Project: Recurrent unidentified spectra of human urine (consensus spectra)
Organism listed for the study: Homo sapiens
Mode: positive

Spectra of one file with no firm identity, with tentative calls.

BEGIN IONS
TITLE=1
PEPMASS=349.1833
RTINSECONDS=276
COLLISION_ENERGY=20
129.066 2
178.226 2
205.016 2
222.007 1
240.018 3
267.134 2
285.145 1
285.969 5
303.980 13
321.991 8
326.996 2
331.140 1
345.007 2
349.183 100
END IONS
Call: By mass alone: 129.066 C5H9N2O2+.

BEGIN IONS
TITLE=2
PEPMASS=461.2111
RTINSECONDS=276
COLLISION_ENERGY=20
154.061 3
242.100 100 C9H17NNaO5+
END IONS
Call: Ion formula C18H34N2NaO10+; adduct and structure open. This scan alone may not settle the call. Confidence 0.95.

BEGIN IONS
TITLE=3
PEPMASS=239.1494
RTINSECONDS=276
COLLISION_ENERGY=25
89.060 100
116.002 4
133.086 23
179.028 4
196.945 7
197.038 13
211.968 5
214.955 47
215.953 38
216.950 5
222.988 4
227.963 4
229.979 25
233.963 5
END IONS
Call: C10H23O6+; most likely C10H22O6 as [M+H]+. No structure assigned. Much of the strong signal is not assigned to this ion.

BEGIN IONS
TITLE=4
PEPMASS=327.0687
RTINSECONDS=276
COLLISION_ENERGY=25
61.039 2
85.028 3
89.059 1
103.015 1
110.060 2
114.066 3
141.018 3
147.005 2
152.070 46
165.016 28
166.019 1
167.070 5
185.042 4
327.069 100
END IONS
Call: Tentative composition C12H16NaO9+. This scan alone may not settle the call.

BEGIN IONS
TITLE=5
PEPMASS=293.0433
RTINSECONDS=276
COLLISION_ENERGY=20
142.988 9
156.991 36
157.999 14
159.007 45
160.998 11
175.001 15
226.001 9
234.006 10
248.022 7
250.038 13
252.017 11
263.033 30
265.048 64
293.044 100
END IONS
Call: Precursor loses CO to 265.048, CH2O to 263.033, HNCO to 250.038, CH3NO to 248.022.

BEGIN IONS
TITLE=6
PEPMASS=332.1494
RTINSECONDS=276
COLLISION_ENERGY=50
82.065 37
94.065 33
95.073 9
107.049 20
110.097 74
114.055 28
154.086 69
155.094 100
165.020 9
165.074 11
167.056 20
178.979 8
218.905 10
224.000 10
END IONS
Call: Tentative formulas, best first: C18H22NO5+ (score 0.79, explains 62%). The first would be C18H21NO5 as [M+H]+. Under C18H22NO5+: fragment formulas: 154.086 C8H12NO2+, 114.055 C5H8NO2+, 110.097 C7H12N+, 107.049 C7H7O+, 94.065 C6H8N+, 82.065 C5H8N+.

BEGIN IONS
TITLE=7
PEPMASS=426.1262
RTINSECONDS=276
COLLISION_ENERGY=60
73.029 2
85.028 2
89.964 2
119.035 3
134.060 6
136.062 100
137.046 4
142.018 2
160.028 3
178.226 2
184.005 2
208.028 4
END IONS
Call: By mass alone: 136.062 C5H6N5+, 134.060 C8H8NO+. Often a marker: 136.062 (protonated adenine); isomers are possible.

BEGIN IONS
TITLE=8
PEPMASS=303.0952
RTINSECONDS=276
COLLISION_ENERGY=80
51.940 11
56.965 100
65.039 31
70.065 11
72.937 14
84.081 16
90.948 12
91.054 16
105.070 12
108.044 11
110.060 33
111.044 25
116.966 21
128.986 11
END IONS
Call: Ion formula C13H16N2NaO5+; adduct and structure open. This scan alone may not settle the call. Much of the strong signal is not assigned to this ion.

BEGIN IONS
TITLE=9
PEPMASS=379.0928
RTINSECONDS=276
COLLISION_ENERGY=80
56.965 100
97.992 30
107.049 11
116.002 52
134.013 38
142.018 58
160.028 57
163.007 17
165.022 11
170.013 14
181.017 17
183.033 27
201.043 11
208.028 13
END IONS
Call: By mass alone: 107.049 C7H7O+.

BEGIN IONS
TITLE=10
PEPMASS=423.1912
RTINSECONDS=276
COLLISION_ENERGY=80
56.050 25 C3H6N+
56.965 20
69.070 10 C5H9+
70.065 11 C4H8N+
74.006 37 C2H4NS+
74.060 45 C3H8NO+
84.044 13 C4H6NO+
86.006 10 C3H4NS+
86.097 50 C5H12N+
100.022 100 C4H6NS+
107.049 23 C7H7O+
132.012 12 C4H6NO2S+
146.027 12 C5H8NO2S+
216.068 11
END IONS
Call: C16H31N4O7S+; most likely C16H30N4O7S as [M+H]+. No structure assigned. This scan alone may not settle the call. Confidence 0.91.

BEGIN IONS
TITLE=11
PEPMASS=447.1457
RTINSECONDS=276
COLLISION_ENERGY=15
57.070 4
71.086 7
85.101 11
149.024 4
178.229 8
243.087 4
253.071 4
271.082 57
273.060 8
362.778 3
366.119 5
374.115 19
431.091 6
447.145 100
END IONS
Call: By mass alone: 85.101 C6H13+, 71.086 C5H11+, 57.070 C4H9+.

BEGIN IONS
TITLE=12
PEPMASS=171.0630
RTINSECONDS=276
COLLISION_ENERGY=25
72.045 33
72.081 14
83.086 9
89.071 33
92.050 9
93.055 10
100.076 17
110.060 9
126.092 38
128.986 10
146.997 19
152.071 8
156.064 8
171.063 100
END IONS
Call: Tentative composition C6H12NaO4+. This spectrum alone may not be enough to confirm it.

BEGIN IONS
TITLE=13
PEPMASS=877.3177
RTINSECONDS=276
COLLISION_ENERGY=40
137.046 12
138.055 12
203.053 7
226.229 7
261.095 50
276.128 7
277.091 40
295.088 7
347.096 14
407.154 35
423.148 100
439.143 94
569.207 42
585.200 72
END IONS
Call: By mass alone: 138.055 C7H8NO2+, 137.046 C5H5N4O+.

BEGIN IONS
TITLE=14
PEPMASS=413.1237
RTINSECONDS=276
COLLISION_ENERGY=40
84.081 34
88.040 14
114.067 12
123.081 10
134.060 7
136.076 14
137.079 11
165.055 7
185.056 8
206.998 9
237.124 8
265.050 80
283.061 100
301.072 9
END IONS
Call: By mass alone: 136.076 C8H10NO+, 123.081 C8H11O+, 114.067 C4H8N3O+, 88.040 C3H6NO2+, 84.081 C5H10N+. Often a marker: 84.081 (lysine or pipecolate immonium); isomers are possible.

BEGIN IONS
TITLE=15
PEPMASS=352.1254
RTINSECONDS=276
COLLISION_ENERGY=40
59.031 3
69.070 3
73.047 3
75.026 5
77.042 7
91.057 5
93.037 7
107.049 3
114.066 3
128.987 6
134.060 3
136.062 100 C5H6N5+
176.071 40 C10H10NO2+
206.997 3
END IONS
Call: C14H18N5O6+; most likely C14H17N5O6 as [M+H]+. No structure assigned. Confidence 0.87.
Possible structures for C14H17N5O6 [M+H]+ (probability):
- O=C(O)CCC(=O)Nc1ncnc2c1ncn2C1CC(O)C(CO)O1 (0.10)
- other (0.90)

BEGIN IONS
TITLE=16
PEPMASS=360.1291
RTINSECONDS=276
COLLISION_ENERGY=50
107.049 2
134.060 5 C8H8NO+
166.086 100 C9H12NO2+
169.072 2
184.097 11 C9H14NO3+
END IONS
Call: C15H22NO9+; most likely C15H21NO9 as [M+H]+. No structure assigned. Confidence 0.86.

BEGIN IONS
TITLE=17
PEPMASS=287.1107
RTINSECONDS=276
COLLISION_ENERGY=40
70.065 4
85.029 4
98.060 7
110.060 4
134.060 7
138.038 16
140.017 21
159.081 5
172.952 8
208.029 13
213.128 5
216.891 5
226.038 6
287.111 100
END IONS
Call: By mass alone: 110.060 C6H8NO+, 98.060 C5H8NO+, 85.029 C4H5O2+, 70.065 C4H8N+. Often a marker: 70.065 (proline immonium); isomers are possible.

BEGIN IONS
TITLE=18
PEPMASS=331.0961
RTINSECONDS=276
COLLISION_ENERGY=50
132.044 13 C8H6NO+
136.022 64 C7H6NS+
148.039 7 C8H6NO2+
149.006 9 C8H5OS+
162.037 6 C9H8NS+
162.055 14 C9H8NO2+
163.063 63 C9H9NO2+•
164.017 82 C8H6NOS+
164.071 100 C9H10NO2+
196.043 13 C9H10NO2S+
205.032 6 C11H9O2S+
209.027 9 C10H9O3S+
209.068 27 C10H11NO4+•
210.022 19 C9H8NO3S+
END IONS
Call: C13H19N2O6S+; most likely C13H18N2O6S as [M+H]+. No structure assigned. Confidence 0.72.
Possible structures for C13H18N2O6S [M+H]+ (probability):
- COc1cc(CC(N)C(=O)O)cc(SCC(N)C(=O)O)c1O (0.34)
- COc1c(O)cc(CC(N)C(=O)O)cc1SCC(N)C(=O)O (in silico) (0.05)
- other (0.61)

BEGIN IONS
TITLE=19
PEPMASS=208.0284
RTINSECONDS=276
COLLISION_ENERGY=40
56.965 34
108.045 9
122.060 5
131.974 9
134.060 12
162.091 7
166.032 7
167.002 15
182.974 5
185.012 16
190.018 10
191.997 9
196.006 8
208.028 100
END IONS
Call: Precursor loses H2O to 190.018.

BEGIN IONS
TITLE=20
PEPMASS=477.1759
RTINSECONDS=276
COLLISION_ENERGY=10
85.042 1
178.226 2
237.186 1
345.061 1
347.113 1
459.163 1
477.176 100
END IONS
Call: Tentative composition C20H28N4NaO8+. The selected precursor is its M+2 isotope peak. Confidence 0.66.

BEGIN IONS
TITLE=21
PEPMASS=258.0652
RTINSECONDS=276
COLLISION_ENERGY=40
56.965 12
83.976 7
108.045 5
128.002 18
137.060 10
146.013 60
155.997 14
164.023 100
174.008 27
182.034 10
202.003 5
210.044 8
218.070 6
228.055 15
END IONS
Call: Likely calcium adduct ion: CaC9H16NO5+. Confidence 0.90.

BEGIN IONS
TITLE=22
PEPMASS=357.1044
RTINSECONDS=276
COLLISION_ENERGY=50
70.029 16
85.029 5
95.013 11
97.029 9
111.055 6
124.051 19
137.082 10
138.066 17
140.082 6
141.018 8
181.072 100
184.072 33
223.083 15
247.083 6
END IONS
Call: Precursor loses C6H8O6 to 181.072. Tentative formulas, best first: C13H17N4O8+ (score 0.83, explains 100%). The first would be C13H16N4O8 as [M+H]+. Under C13H17N4O8+: assigned ions: 247.083 C11H11N4O3+, 223.083 C9H11N4O3+, 184.072 C7H10N3O3+, 181.072 C7H9N4O2+, 141.018 C6H5O4+, 140.082 C6H10N3O+, 138.066 C6H8N3O+, 137.082 C6H9N4+, 124.051 C5H6N3O+, 111.055 C5H7N2O+, 97.029 C5H5O2+, 95.013 C5H3O2+, 85.029 C4H5O2+, 70.029 C3H4NO+.

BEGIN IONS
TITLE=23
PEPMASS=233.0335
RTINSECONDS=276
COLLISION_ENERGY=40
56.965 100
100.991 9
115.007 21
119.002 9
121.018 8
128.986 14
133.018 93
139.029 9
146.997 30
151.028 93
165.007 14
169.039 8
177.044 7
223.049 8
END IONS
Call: Likely calcium adduct ion: CaC7H13O6+. Confidence 0.88.

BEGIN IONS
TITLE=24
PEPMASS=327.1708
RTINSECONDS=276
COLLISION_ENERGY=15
89.060 1
133.086 1
151.039 2 C8H7O3+
327.171 100 C19H23N2O3+ precursor
END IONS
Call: C19H23N2O3+; most likely C19H22N2O3 as [M+H]+. No structure assigned. Confidence 0.80.

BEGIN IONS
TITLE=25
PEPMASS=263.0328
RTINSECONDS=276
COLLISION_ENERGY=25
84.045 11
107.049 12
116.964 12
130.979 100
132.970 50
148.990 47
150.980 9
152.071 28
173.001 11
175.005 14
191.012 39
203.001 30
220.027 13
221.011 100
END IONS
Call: Likely iron adduct ion: FeC7H15N2O5+. Confidence 0.88.

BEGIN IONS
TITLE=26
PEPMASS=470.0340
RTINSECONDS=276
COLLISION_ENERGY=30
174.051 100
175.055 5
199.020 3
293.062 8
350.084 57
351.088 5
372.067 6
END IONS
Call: Tentative formulas, best first: C11H19N3NaO12P2+ (score 0.09, explains 89%).

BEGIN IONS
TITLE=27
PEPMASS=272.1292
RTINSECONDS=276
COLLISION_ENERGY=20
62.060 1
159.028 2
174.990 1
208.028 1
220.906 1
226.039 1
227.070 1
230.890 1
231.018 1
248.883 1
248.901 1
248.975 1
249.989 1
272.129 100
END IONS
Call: Precursor loses C2H7N to 227.070. By mass alone: 62.060 C2H8NO+.

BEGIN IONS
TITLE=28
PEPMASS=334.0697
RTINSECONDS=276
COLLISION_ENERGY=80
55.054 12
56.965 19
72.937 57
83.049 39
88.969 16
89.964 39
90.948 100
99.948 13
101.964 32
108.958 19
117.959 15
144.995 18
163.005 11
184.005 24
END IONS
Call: Likely iron adduct ion: FeC10H20N3O6+. This scan alone may not settle the call. Confidence 0.75.

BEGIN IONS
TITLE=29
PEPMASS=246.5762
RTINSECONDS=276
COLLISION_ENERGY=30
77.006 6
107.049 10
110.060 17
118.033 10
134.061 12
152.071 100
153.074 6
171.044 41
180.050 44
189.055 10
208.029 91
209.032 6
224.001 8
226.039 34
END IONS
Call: Unassigned.
